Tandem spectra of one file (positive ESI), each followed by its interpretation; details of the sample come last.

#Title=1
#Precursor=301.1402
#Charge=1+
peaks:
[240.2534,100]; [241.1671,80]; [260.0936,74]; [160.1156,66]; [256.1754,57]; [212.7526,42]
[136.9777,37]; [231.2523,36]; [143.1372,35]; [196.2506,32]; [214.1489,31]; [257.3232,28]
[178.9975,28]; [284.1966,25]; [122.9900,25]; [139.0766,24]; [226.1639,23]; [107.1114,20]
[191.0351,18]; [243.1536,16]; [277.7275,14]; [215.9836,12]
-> Tentative composition C16H22NaO4+. This scan alone may not settle the call. Much of the strong signal is not assigned to this ion. Retention time: 33.5 min.

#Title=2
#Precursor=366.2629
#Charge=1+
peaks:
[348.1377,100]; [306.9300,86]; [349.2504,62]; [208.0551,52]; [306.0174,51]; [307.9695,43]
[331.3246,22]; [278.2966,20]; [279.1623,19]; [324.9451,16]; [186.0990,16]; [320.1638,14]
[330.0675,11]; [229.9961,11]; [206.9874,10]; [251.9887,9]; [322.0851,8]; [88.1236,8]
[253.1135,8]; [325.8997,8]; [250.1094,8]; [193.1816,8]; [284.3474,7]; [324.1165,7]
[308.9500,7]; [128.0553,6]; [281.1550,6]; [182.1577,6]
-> Tentative composition C21H36NO4+. This scan alone may not settle the call. Much of the strong signal is not assigned to this ion. Retention time: 33.3 min.

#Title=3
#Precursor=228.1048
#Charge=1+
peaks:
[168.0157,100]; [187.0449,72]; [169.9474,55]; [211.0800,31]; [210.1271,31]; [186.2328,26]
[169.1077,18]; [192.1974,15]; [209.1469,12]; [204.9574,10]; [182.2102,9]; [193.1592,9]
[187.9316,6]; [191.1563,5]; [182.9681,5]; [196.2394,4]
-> Tentative composition C11H18NO2S+. This scan alone may not settle the call. Much of the strong signal is not assigned to this ion. Retention time: 33.5 min.

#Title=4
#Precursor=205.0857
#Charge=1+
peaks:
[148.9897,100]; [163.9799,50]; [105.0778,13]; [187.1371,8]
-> Tentative composition C12H13O3+. This scan alone may not settle the call. Much of the strong signal is not assigned to this ion. Retention time: 32.1 min.

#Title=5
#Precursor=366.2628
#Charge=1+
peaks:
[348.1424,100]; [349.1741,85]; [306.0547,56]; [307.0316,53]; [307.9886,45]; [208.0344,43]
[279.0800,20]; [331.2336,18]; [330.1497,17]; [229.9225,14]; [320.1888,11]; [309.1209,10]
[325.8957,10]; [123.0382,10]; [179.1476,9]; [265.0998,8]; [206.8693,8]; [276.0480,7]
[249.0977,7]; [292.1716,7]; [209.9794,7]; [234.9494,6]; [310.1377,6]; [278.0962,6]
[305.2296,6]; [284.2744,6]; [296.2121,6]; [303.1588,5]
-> Tentative composition C21H36NO4+. This scan alone may not settle the call. Much of the strong signal is not assigned to this ion. Retention time: 33.6 min.

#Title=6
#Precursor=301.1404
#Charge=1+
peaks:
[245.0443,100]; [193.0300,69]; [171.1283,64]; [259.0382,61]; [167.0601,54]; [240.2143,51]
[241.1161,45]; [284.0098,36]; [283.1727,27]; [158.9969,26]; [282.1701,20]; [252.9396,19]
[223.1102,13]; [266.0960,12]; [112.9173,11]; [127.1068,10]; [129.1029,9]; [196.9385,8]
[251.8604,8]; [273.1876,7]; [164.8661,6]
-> Tentative composition C16H22NaO4+. This scan alone may not settle the call. Much of the strong signal is not assigned to this ion. Retention time: 32.3 min.

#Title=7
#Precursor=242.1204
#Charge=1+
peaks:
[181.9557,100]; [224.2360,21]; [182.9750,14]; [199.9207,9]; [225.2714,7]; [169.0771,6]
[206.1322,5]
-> Tentative composition C12H20NO2S+. This scan alone may not settle the call. Much of the strong signal is not assigned to this ion. Retention time: 32.5 min.

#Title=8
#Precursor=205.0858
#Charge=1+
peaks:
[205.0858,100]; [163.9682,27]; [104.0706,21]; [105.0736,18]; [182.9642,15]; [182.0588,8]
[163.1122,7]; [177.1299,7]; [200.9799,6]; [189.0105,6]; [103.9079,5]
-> No annotation. Retention time: 34.0 min.

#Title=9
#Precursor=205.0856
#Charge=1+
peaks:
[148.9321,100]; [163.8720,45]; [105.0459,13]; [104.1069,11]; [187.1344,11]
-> Tentative composition C12H13O3+. This scan alone may not settle the call. Much of the strong signal is not assigned to this ion. Retention time: 33.6 min.

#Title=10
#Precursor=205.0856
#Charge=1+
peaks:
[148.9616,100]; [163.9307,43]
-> Ion formula C12H13O3+; adduct and structure open. This scan alone may not settle the call. Much of the strong signal is not assigned to this ion. Retention time: 32.7 min.

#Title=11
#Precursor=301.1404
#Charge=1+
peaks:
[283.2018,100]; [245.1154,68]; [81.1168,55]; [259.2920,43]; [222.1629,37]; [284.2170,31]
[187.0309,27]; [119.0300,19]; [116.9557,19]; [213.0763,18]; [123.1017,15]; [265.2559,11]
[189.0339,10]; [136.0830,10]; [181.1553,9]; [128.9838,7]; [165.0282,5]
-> Tentative composition C16H22NaO4+. This scan alone may not settle the call. Much of the strong signal is not assigned to this ion. Retention time: 32.7 min.

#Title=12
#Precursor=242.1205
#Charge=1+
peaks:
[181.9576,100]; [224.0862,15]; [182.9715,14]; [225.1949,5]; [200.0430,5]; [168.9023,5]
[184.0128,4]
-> Tentative composition C12H20NO2S+. This scan alone may not settle the call. Much of the strong signal is not assigned to this ion. Retention time: 32.2 min.

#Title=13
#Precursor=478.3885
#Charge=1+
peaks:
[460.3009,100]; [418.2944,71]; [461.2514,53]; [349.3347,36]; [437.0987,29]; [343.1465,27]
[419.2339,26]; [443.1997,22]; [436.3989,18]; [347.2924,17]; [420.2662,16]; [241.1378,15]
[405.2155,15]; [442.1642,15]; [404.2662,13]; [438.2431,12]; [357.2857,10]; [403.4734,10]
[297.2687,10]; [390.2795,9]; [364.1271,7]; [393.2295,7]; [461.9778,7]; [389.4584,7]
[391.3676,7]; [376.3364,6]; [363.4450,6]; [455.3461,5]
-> Tentative composition C29H52NO4+. Much of the strong signal is not assigned to this ion. Retention time: 33.6 min.

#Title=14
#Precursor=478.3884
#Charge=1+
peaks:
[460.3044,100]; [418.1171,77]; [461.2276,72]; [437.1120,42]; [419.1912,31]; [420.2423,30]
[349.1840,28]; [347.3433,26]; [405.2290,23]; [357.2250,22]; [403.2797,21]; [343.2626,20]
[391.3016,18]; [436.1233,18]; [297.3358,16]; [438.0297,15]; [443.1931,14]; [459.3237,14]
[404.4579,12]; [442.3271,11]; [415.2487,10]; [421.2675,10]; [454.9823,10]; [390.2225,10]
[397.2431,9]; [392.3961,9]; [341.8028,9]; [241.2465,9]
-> Tentative composition C29H52NO4+. Much of the strong signal is not assigned to this ion. Retention time: 34.0 min.

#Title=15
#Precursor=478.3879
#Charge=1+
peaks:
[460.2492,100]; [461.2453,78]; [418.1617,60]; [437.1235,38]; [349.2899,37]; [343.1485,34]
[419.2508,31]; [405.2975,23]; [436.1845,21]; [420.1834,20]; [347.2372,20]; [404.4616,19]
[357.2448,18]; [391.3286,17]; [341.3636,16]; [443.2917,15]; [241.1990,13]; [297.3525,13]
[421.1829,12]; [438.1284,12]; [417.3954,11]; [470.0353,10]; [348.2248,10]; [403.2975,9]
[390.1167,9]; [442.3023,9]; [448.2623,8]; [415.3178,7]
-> Tentative composition C29H52NO4+. This scan alone may not settle the call. Much of the strong signal is not assigned to this ion. Retention time: 32.8 min.

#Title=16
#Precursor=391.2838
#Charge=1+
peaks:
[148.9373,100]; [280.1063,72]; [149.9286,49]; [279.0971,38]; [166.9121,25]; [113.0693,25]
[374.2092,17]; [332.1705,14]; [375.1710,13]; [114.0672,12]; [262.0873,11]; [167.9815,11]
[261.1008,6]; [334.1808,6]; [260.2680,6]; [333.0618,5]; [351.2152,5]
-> Tentative composition C24H39O4+. This scan alone may not settle the call. Much of the strong signal is not assigned to this ion. Retention time: 33.8 min.

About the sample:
MS platform: LTQ Velos ETD
Method: LC-MS/MS lipidomics, positive mode
Run type: pooled QC
Title: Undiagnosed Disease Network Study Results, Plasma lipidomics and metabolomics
